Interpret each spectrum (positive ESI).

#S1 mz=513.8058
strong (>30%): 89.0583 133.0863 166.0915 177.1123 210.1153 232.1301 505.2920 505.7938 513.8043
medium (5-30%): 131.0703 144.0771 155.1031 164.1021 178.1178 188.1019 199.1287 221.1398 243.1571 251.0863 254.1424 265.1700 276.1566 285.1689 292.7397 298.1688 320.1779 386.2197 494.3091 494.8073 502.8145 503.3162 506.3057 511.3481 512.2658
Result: Low-mass fragments fit 133.0863 C6H13O3+, 131.0703 C6H11O3+. Possible markers: 133.0863 (polyethylene glycol unit). Eluted at 208 s.

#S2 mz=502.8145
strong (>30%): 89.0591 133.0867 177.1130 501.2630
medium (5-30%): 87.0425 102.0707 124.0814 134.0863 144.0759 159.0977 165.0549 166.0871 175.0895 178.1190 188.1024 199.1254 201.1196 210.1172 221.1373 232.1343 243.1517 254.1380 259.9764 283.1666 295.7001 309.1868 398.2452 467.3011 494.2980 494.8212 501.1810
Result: Low-mass fragments fit 144.0759 C5H10N3O2+, 89.0591 C4H9O2+. Possible markers: 89.0591 (polyethylene glycol unit). Eluted at 208 s.

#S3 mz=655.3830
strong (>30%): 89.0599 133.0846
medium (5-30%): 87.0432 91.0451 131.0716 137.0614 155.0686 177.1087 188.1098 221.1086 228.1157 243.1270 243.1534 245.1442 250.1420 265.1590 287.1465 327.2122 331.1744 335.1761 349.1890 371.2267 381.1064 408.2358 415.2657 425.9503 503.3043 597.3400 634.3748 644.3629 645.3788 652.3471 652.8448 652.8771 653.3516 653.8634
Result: Low-mass fragments fit 89.0599 C4H9O2+, 87.0432 C4H7O2+. Possible markers: 89.0599 (polyethylene glycol unit). Eluted at 209 s.

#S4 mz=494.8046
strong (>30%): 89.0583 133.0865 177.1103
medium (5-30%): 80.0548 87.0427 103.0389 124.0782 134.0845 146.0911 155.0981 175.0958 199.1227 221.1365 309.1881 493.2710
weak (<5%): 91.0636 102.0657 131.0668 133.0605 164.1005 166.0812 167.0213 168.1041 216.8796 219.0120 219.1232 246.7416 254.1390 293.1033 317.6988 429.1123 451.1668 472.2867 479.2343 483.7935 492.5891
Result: Low-mass fragments fit 146.0911 C5H12N3O2+, 133.0865 C6H13O3+, 103.0389 C4H7O3+. Possible markers: 133.0865 (polyethylene glycol unit). Eluted at 209 s.

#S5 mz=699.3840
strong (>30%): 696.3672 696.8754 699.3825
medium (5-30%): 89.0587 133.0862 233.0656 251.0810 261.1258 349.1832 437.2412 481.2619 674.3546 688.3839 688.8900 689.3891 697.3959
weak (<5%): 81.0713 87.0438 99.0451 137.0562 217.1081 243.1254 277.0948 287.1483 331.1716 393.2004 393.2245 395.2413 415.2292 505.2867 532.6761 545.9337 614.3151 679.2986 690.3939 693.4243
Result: Low-mass fragments fit 133.0862 C6H13O3+, 89.0587 C4H9O2+, 87.0438 C4H7O2+. Possible markers: 133.0862 (polyethylene glycol unit), 89.0587 (polyethylene glycol unit). Eluted at 210 s.

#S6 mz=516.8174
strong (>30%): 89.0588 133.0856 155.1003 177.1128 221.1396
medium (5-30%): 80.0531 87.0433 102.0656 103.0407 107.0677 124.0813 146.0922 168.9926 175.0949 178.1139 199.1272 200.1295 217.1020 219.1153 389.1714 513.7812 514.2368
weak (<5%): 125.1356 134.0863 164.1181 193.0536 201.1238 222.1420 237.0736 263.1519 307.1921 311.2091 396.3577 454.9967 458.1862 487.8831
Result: Low-mass fragments fit 102.0656 C3H8N3O+, 89.0588 C4H9O2+, 87.0433 C4H7O2+. Possible markers: 89.0588 (polyethylene glycol unit). Eluted at 211 s.

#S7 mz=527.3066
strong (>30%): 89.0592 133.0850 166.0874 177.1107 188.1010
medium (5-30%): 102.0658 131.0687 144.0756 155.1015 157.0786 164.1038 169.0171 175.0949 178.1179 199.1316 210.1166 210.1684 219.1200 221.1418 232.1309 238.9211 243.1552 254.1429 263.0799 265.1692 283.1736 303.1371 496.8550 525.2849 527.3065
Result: Best ion formula, uncertain: C24H47O12+. A better scan would help confirm this. Eluted at 211 s.

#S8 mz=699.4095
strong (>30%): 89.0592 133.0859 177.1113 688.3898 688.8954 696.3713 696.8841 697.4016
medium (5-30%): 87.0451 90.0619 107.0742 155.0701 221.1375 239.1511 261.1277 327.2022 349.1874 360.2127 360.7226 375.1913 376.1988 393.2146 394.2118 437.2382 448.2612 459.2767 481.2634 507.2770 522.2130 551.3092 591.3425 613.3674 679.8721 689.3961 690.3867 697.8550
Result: Low-mass fragments fit 133.0859 C6H13O3+, 89.0592 C4H9O2+. Possible markers: 133.0859 (polyethylene glycol unit), 89.0592 (polyethylene glycol unit). Eluted at 212 s.

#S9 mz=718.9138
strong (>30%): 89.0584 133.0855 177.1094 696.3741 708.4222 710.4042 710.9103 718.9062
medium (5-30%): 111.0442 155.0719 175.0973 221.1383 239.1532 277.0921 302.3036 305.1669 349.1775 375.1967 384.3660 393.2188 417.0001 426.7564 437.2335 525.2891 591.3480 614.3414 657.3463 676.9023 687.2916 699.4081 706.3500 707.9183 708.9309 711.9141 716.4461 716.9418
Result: Losses from the precursor: C2H2O to 676.9023. Low-mass fragments fit 111.0442 C6H7O2+. Eluted at 212 s.

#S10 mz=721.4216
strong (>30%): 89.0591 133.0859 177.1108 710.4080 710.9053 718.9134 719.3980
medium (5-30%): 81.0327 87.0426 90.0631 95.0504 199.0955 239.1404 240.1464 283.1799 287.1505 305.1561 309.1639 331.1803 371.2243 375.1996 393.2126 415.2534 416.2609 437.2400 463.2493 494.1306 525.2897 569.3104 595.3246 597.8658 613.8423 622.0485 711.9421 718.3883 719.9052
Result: Low-mass fragments fit 133.0859 C6H13O3+, 89.0591 C4H9O2+. Possible markers: 133.0859 (polyethylene glycol unit), 89.0591 (polyethylene glycol unit). Eluted at 214 s.

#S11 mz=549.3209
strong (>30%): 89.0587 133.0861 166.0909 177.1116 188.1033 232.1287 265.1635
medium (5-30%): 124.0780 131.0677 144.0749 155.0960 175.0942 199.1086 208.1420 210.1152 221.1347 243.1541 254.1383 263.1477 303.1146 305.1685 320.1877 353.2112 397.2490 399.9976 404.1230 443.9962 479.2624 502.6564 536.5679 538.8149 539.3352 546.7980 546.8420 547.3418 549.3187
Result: Low-mass fragments fit 133.0861 C6H13O3+, 89.0587 C4H9O2+. Possible markers: 133.0861 (polyethylene glycol unit), 89.0587 (polyethylene glycol unit). Eluted at 214 s.

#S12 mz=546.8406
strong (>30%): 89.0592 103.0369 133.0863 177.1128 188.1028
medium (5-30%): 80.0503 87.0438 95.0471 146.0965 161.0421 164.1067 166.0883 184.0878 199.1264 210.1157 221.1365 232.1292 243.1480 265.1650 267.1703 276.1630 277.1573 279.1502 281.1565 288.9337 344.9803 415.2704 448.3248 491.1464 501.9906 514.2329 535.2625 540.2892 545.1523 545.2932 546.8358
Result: Low-mass fragments fit 133.0863 C6H13O3+, 89.0592 C4H9O2+, 80.0503 C5H6N+. Possible markers: 133.0863 (polyethylene glycol unit), 89.0592 (polyethylene glycol unit). Eluted at 214 s.

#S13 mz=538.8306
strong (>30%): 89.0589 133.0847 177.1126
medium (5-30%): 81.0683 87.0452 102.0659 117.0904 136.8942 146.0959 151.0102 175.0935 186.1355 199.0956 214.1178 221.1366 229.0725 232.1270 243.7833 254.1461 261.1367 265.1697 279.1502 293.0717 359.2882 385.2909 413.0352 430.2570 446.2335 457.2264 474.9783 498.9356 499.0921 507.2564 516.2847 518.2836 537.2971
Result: Low-mass fragments fit 146.0959 C10H12N+, 89.0589 C4H9O2+. Possible markers: 89.0589 (polyethylene glycol unit). Eluted at 214 s.

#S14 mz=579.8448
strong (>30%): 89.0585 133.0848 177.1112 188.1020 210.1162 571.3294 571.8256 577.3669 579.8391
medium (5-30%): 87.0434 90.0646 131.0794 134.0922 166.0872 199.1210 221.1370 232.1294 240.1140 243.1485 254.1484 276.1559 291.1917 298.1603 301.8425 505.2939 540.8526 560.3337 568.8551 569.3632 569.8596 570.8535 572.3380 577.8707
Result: Low-mass fragments fit 89.0585 C4H9O2+, 87.0434 C4H7O2+. Possible markers: 89.0585 (polyethylene glycol unit). Eluted at 215 s.

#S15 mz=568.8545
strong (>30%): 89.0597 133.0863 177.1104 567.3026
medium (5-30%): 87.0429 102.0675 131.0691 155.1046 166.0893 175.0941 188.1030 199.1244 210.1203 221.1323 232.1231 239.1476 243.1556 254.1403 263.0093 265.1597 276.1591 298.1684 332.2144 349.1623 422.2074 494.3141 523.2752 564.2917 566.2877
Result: Low-mass fragments fit 133.0863 C6H13O3+, 89.0597 C4H9O2+, 87.0429 C4H7O2+. Possible markers: 133.0863 (polyethylene glycol unit), 89.0597 (polyethylene glycol unit). Eluted at 215 s.

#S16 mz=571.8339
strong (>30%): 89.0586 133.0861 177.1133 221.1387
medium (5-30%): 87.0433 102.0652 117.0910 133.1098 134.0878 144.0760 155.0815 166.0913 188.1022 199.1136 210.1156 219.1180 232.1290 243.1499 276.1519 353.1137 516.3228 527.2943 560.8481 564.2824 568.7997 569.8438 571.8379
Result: Low-mass fragments fit 144.0760 C5H10N3O2+, 133.0861 C6H13O3+, 89.0586 C4H9O2+. Possible markers: 133.0861 (polyethylene glycol unit), 89.0586 (polyethylene glycol unit). Eluted at 215 s.

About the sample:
Organism or sample type: Homo sapiens
Acquired on: maXis impact HD
Extract: 90% ethanol-water
Material: stool (fecal swab)
Method: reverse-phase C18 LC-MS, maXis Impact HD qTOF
Title: American Gut Phase 1 - Metabolomics
